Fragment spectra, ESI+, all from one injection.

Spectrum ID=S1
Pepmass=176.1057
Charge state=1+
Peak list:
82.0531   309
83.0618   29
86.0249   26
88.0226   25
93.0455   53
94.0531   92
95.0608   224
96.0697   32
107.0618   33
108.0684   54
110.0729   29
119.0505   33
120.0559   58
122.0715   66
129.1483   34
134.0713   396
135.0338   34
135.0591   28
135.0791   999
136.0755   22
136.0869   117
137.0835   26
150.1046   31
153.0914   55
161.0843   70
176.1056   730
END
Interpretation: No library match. No formula scored well. Small ions: 136.0869 C7H10N3+, 134.0713 C7H8N3+. Observed at 427 s.

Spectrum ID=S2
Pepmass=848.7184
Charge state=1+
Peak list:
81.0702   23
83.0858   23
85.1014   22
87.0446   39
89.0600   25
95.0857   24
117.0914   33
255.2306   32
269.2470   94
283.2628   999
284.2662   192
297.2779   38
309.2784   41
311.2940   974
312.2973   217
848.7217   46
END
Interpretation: Fragments: 311.2940 C20H39O2+, 309.2784 C20H37O2+, 283.2628 C18H35O2+, 269.2470 C17H33O2+. Likely CCCCCCCCCCCCCCCCCC(=O)OCCOCCOCCOCCOCCOCCOCCOC(=O)CCCCCCCCCCCCCCC or a close isomer (C48H94O10, [M+NH4]+). Class: Glycerolipids. Observed at 423 s.
Candidates for C48H94O10 [M+NH4]+, with the chance of each: 0.74 CCCCCCCCCCCCCCCCCC(=O)OCCOCCOCCOCCOCCOCCOCCOC(=O)CCCCCCCCCCCCCCC | 0.26 other

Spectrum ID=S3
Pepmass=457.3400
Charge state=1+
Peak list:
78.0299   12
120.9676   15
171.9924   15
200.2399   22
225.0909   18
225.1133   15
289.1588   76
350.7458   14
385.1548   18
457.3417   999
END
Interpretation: Tentative composition C24H51NaO4P+. This scan alone may not settle the call. Observed at 437 s.

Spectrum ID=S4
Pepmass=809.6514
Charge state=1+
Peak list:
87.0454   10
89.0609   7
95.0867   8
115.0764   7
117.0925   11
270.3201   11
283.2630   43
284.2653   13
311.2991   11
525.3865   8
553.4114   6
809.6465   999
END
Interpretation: Tentative composition C46H90NaO9+. This ion alone may not settle the call. Observed at 425 s.

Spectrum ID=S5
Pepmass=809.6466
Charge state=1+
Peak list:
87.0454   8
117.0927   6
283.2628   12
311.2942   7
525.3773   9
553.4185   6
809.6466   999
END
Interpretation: [M+Na]+ of C46H90O9; a weak lead is CCCCCCCCCCCCCCCCCC(=O)OCCOCCOCCOCCOCCOCCOC(=O)CCCCCCCCCCCCCCC or something close to it. This ion alone may not settle the call. Observed at 431 s.

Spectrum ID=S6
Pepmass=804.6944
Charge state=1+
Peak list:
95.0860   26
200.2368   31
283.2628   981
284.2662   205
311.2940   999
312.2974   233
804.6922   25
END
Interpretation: Fragment formulas: 311.2940 C20H39O2+, 283.2628 C18H35O2+. Likely CCCCCCCCCCCCCCCCCC(=O)OCCOCCOCCOCCOCCOCCOC(=O)CCCCCCCCCCCCCCC or a close isomer (C46H90O9, [M+NH4]+). Observed at 422 s.
Candidates for C46H90O9 [M+NH4]+, with the chance of each: 0.73 CCCCCCCCCCCCCCCCCC(=O)OCCOCCOCCOCCOCCOCCOC(=O)CCCCCCCCCCCCCCC | 0.27 other

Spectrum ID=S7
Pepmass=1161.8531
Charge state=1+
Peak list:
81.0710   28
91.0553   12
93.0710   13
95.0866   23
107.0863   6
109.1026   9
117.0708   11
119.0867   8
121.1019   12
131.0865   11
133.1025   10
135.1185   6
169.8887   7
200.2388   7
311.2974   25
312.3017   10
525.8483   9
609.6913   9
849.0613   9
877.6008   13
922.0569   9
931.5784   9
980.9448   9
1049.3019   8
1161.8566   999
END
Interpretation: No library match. No formula scored well. Small ions: 131.0865 C10H11+, 121.1019 C9H13+, 117.0708 C9H9+, 107.0863 C8H11+, 95.0866 C7H11+, 93.0710 C7H9+, 91.0553 C7H7+. Commonly read as 91.0553 (benzyl or tropylium), though other structures fit. Observed at 433 s.

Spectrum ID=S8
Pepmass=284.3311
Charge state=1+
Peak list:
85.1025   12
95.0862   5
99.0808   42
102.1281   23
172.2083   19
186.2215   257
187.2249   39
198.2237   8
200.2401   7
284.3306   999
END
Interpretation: Tentative composition C19H42N+. This spectrum alone may not be enough to confirm it. Observed at 433 s.

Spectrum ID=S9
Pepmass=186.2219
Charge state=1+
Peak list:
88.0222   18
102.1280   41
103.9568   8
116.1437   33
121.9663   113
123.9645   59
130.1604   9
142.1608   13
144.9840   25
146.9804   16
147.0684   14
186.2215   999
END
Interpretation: Main product ions: 116.1437 C7H18N+, 102.1280 C6H16N+. Tentative composition C12H28N+. May be an in-source fragment. Observed at 432 s.

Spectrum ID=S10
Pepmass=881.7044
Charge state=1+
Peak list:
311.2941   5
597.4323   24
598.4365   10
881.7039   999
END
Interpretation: Tentative composition C50H98NaO10+. This scan alone may not settle the call. Observed at 430 s.
Candidates for C50H98O10 [M+Na]+, with the chance of each: 0.28 CCCCCCCCCCCCCCCCCC(=O)OCCOCCOCCOCCOCCOCCOCCOC(=O)CCCCCCCCCCCCCCCCC | 0.03 CCCCCCCCCCCCCCCCCC(=O)OCC(COCCOCCOCCOCCOCCOC)OC(=O)CCCCCCCCCCCCCCCCC | 0.69 other

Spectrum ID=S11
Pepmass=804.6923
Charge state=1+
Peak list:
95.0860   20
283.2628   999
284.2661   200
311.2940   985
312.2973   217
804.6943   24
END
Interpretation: Assigned ions: 311.2940 C20H39O2+, 283.2628 C18H35O2+. Likely CCCCCCCCCCCCCCCCCC(=O)OCCOCCOCCOCCOCCOCCOC(=O)CCCCCCCCCCCCCCC or a close isomer (C46H90O9, [M+NH4]+). Observed at 433 s.
Candidates for C46H90O9 [M+NH4]+, with the chance of each: 0.73 CCCCCCCCCCCCCCCCCC(=O)OCCOCCOCCOCCOCCOCCOC(=O)CCCCCCCCCCCCCCC | 0.27 other

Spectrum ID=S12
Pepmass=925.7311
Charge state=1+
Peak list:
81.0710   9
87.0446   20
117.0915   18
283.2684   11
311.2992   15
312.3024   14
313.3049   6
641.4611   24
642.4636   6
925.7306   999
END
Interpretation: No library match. No formula scored well. Small ions: 117.0915 C6H13O2+, 87.0446 C4H7O2+, 81.0710 C6H9+. Observed at 420 s.

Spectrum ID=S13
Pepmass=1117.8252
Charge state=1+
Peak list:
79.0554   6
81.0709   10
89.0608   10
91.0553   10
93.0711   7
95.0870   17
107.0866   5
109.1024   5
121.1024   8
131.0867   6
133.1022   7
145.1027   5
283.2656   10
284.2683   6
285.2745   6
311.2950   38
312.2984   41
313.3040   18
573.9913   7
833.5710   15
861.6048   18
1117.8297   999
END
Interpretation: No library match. No formula scored well. Small ions: 131.0867 C10H11+, 107.0866 C8H11+, 91.0553 C7H7+, 89.0608 C4H9O2+, 81.0709 C6H9+. Commonly read as 91.0553 (benzyl or tropylium), 89.0608 (polyethylene glycol unit), though other structures fit. Observed at 428 s.

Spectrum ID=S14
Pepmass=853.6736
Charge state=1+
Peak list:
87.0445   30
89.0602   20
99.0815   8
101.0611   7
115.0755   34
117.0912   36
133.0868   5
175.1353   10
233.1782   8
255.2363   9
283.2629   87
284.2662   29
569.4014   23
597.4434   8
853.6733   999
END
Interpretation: Peaks explained: 283.2629 C18H35O2+, 117.0912 C6H13O2+, 115.0755 C6H11O2+. [M+Na]+ of C48H94O10; a weak lead is CCCCCCCCCCCCCCCCCC(=O)OCCOCCOCCOCCOCCOCCOCCOC(=O)CCCCCCCCCCCCCCC or something close to it. Observed at 419 s.
Candidates for C48H94O10 [M+Na]+, with the chance of each: 0.64 CCCCCCCCCCCCCCCCCC(=O)OCCOCCOCCOCCOCCOCCOCCOC(=O)CCCCCCCCCCCCCCC | 0.36 other

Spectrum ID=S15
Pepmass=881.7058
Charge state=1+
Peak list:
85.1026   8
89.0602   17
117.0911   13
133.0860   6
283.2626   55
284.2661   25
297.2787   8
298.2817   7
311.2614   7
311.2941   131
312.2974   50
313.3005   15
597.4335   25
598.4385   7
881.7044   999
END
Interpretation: Tentative composition C50H98NaO10+. This scan alone may not settle the call. Observed at 419 s.
Candidates for C50H98O10 [M+Na]+, with the chance of each: 0.28 CCCCCCCCCCCCCCCCCC(=O)OCCOCCOCCOCCOCCOCCOCCOC(=O)CCCCCCCCCCCCCCCCC | 0.03 CCCCCCCCCCCCCCCCCC(=O)OCC(COCCOCCOCCOCCOCCOC)OC(=O)CCCCCCCCCCCCCCCCC | 0.69 other

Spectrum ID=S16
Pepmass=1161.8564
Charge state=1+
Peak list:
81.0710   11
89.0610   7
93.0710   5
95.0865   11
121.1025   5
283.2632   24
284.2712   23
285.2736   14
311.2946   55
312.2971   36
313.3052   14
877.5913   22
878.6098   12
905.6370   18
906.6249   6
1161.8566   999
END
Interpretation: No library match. No formula scored well. Small ions: 95.0865 C7H11+, 93.0710 C7H9+, 81.0710 C6H9+. Observed at 422 s.

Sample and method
Organism: Homo sapiens
MS platform: Q Exactive
Preparation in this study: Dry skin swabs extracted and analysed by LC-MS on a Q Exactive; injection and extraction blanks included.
Material: skin swab, left hip (dry swab)
Clinical group: post rupture
Time: 16 days since placement
Data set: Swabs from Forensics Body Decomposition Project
